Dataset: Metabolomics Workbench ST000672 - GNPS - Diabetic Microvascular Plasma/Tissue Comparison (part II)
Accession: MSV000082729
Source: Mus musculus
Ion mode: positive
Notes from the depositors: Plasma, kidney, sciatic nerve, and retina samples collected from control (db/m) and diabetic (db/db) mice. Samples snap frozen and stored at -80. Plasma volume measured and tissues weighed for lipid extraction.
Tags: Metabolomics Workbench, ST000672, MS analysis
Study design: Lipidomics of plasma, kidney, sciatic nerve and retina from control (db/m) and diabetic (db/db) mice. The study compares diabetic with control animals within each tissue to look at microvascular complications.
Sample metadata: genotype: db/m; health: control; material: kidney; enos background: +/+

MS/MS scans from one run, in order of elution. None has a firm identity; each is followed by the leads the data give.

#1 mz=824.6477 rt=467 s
m/z 184.073 | intensity 0.19
m/z 198.088 | intensity 0.07 | id C6H17NO4P+
m/z 652.591 | intensity 0.03
m/z 683.590 | intensity 1.00
m/z 776.583 | intensity 0.06
m/z 813.676 | intensity 0.21
-> C48H91NO7P+; most likely C48H90NO7P as [M+H]+. No structure assigned.

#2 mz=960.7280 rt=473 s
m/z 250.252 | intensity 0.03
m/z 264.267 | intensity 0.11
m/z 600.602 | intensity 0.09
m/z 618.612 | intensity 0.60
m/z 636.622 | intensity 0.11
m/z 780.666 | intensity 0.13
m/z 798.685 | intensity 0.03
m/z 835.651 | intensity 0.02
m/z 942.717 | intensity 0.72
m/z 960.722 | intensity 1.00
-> Neutral losses: H2O to 942.717, C6H12O6 to 780.666, C12H20O10 to 636.622. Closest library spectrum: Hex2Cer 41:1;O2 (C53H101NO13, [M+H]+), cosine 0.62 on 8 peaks; too weak to name it.

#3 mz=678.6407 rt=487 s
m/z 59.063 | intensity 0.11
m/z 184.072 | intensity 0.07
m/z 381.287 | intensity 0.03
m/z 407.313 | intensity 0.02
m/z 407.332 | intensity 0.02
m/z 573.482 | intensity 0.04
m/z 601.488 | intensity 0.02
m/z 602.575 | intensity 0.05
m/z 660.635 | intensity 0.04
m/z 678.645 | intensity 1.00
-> Neutral losses: H2O to 660.635.

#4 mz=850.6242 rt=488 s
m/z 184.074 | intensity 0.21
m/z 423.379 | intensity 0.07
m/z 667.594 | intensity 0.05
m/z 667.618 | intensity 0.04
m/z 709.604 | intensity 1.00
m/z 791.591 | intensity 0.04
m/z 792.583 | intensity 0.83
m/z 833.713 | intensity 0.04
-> Tentative composition C47H90NNaO8P+. This ion alone may not settle the call.

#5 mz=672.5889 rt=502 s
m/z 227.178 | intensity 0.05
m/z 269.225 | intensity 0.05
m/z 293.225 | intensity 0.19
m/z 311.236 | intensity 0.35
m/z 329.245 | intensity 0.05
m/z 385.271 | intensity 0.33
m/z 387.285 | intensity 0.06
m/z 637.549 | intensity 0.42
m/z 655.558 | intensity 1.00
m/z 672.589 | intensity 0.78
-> The ion is C43H78NO4+.

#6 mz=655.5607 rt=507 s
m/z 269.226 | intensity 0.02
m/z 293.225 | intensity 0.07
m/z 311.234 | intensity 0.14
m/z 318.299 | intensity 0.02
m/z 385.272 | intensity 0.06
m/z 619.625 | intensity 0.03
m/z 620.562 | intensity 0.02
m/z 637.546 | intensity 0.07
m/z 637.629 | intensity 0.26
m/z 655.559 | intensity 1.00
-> Tentative composition C43H75O4+.

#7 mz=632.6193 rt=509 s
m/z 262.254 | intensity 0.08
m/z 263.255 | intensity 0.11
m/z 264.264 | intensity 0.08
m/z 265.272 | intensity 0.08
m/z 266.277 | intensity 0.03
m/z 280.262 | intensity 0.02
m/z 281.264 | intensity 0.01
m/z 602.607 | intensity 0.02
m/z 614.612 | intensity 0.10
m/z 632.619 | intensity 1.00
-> Tentative composition C42H80NO2+. What was isolated is the M+2 isotope of that ion.

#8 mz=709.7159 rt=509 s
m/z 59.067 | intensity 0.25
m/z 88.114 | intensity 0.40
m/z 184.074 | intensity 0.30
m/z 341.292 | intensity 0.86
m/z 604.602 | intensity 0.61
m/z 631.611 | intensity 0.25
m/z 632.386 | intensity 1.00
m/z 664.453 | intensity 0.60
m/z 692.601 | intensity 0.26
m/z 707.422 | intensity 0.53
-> Unknown.

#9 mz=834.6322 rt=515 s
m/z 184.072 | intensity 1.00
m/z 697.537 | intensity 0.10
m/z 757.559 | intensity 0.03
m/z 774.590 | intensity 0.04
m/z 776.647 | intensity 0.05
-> Tentative composition C49H89NO7P+.

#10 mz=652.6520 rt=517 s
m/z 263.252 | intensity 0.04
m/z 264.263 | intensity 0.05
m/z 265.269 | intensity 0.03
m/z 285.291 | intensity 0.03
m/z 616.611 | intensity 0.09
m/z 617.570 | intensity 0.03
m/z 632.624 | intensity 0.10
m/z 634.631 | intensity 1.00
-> Ranked ion formulas (unconfirmed): C42H86NO3+, score 0.34.

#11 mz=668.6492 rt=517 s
m/z 264.268 | intensity 0.07 | id C18H34N+
m/z 282.278 | intensity 0.11 | id C18H36NO+
m/z 300.289 | intensity 0.10 | id C18H38NO2+
m/z 318.299 | intensity 0.05 | id C18H40NO3+
m/z 368.387 | intensity 0.05 | id C24H50NO+
m/z 632.630 | intensity 0.13 | id C42H82NO2+ (loss of 2 H2O)
m/z 650.639 | intensity 0.90 | id C42H84NO3+ (loss of H2O)
m/z 668.648 | intensity 1.00 | id precursor
-> A weak lead: Cer 42:0;O3, C42H85NO4, [M+H]+.

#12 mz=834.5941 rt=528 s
m/z 184.073 | intensity 0.17
m/z 185.076 | intensity 0.01
m/z 600.499 | intensity 0.01 | id C38H66NO4+
m/z 831.936 | intensity 0.01
m/z 834.592 | intensity 1.00 | id precursor
-> C48H85NO8P+; most likely C48H84NO8P as [M+H]+. No structure assigned. Class: Glycerophospholipids.

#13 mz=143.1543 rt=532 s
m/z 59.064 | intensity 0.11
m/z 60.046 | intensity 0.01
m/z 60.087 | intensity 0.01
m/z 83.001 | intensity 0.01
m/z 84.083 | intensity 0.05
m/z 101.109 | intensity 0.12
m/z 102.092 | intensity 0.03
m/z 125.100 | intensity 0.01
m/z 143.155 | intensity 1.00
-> Neutral losses: C3H6 to 101.109. Low-mass fragments fit 101.109 C5H13N2+.

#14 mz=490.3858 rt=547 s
m/z 55.061 | intensity 0.03
m/z 83.088 | intensity 0.04
m/z 100.113 | intensity 0.64 | id C6H14N+
m/z 149.023 | intensity 0.04 | id C8H5O3+
m/z 362.260 | intensity 0.12
m/z 473.329 | intensity 0.02
m/z 490.384 | intensity 1.00 | id precursor
-> C30H52NO4+; most likely C30H51NO4 as [M+H]+. No structure assigned.

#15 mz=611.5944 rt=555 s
m/z 184.070 | intensity 0.06
m/z 201.157 | intensity 0.05
m/z 221.128 | intensity 0.07
m/z 313.272 | intensity 1.00 | id C19H37O3+
m/z 355.075 | intensity 0.09
m/z 369.335 | intensity 0.09 | id C23H45O3+
m/z 593.566 | intensity 0.45
m/z 593.588 | intensity 0.62 | id C39H77O3+ (loss of H2O)
m/z 594.596 | intensity 0.22
m/z 611.602 | intensity 0.99 | id precursor
-> Tentative composition C39H79O4+. Class: Glycerolipids.

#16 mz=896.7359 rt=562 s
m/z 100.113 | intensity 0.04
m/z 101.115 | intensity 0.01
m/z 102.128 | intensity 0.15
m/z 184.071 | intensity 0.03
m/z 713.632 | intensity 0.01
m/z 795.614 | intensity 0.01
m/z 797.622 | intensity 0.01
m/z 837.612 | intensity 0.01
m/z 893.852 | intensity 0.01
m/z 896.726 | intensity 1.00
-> Low-mass fragments fit 102.128 C6H16N+, 100.113 C6H14N+.

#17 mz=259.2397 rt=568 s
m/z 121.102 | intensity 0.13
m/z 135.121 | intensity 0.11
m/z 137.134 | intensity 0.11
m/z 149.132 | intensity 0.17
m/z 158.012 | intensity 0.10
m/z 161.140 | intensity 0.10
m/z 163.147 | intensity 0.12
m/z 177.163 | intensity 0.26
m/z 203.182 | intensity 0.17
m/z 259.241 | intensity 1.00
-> The ion is C19H31+.

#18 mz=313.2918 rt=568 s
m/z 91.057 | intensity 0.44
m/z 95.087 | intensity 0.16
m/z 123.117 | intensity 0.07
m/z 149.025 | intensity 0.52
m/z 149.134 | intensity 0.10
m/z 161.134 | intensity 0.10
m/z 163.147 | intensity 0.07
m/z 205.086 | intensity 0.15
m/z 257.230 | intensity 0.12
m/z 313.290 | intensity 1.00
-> Neutral losses: C4H8 to 257.230. Low-mass fragments fit 149.134 C11H17+, 123.117 C9H15+.

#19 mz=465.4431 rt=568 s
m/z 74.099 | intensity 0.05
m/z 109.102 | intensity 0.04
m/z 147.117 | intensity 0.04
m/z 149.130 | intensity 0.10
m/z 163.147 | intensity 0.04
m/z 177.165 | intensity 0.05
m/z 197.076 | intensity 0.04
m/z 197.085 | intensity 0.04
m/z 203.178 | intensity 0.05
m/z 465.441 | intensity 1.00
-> Low-mass fragments fit 147.117 C11H15+, 109.102 C8H13+.

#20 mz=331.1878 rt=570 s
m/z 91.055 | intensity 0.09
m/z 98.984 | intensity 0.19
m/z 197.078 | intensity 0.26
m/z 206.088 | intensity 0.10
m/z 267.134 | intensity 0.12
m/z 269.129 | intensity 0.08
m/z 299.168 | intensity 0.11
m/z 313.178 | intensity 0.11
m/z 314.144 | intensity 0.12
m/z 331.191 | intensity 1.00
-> Tentative composition C20H27O4+.

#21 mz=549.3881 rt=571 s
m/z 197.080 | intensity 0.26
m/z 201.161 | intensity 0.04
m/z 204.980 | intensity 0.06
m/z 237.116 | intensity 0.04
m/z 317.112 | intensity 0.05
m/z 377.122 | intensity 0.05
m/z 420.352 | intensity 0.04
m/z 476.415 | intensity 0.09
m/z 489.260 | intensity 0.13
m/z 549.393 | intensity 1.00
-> Neutral losses: C5H7NO3 to 420.352.

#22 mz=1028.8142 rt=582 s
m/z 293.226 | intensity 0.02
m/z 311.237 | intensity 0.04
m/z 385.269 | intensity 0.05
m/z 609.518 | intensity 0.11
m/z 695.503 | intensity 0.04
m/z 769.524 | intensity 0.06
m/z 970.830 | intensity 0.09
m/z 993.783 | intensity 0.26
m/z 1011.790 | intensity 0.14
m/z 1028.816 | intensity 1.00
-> Neutral losses: NH3 to 1011.790, H2O + NH3 to 993.783.

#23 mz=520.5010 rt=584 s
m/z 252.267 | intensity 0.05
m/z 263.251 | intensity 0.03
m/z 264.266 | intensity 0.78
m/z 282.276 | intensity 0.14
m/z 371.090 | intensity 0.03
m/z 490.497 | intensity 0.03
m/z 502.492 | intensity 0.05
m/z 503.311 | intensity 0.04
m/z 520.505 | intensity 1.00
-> Ranked ion formulas (unconfirmed): C34H66NO2+, score 0.62. Under C34H66NO2+: assigned ions: 264.266 C18H34N+, 252.267 C17H34N+.

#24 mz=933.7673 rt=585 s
m/z 59.063 | intensity 0.03
m/z 184.075 | intensity 0.03
m/z 623.502 | intensity 0.01
m/z 627.534 | intensity 0.01
m/z 628.548 | intensity 0.01
m/z 629.556 | intensity 0.01 | id C40H73N2O3+
m/z 846.683 | intensity 0.16
m/z 875.710 | intensity 0.07 | id C57H95O6+ (loss of C2H6N2)
m/z 916.695 | intensity 0.03
m/z 933.754 | intensity 1.00 | id precursor
-> Tentative composition C59H101N2O6+. This ion alone may not settle the call.

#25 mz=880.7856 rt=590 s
m/z 149.133 | intensity 0.08 | id C11H17+
m/z 163.148 | intensity 0.06 | id C12H19+
m/z 177.163 | intensity 0.06 | id C13H21+
m/z 197.081 | intensity 1.00 | id C10H13O4+
m/z 235.096 | intensity 0.06 | id C13H15O4+
m/z 237.112 | intensity 0.16 | id C13H17O4+
m/z 263.127 | intensity 0.08 | id C15H19O4+
m/z 781.603 | intensity 0.06
m/z 845.675 | intensity 0.10
m/z 863.684 | intensity 0.93
-> Tentative composition C54H106NO7+. This ion alone may not settle the call.

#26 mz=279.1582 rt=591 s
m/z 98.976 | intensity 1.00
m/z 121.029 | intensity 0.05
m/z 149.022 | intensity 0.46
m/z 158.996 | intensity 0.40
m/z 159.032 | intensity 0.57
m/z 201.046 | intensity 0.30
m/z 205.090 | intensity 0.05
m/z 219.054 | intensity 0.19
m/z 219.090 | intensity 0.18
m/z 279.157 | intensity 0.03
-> Likely calcium adduct ion: CaC10H27N2O4+.

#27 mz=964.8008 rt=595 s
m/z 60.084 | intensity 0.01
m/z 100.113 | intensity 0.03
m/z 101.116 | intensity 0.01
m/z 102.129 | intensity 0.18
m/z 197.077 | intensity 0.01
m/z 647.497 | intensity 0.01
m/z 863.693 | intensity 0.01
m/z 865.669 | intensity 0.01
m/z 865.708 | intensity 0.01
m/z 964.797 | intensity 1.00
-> Low-mass fragments fit 102.129 C6H16N+, 100.113 C6H14N+.

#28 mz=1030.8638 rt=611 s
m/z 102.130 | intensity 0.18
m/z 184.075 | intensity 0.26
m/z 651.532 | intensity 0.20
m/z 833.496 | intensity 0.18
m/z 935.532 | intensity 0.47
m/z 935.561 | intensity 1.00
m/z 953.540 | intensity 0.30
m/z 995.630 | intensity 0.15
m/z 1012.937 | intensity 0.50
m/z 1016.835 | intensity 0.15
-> Tentative composition C65H117NNaO6+. This ion alone may not settle the call.

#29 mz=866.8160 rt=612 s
m/z 88.114 | intensity 0.06
m/z 166.061 | intensity 0.19
m/z 181.085 | intensity 0.29 | id C10H13O3+
m/z 221.116 | intensity 0.18 | id C13H17O3+
m/z 235.131 | intensity 0.07 | id C14H19O3+
m/z 551.499 | intensity 0.08 | id C35H67O4+
m/z 579.523 | intensity 0.67
m/z 808.561 | intensity 0.08
m/z 849.696 | intensity 0.79
m/z 866.805 | intensity 1.00 | id precursor
-> Tentative composition C54H108NO6+.

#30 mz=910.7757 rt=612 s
m/z 563.501 | intensity 0.06 | id C36H67O4+
m/z 577.511 | intensity 0.04
m/z 611.500 | intensity 0.04 | id C40H67O4+
m/z 613.517 | intensity 0.04 | id C40H69O4+
m/z 637.511 | intensity 0.04
m/z 875.793 | intensity 0.11
m/z 877.717 | intensity 0.04
m/z 892.846 | intensity 0.13
m/z 893.750 | intensity 0.09 | id C58H101O6+ (loss of NH3)
m/z 910.776 | intensity 1.00 | id precursor
-> The ion is C58H104NO6+. Class: Glycerolipids.
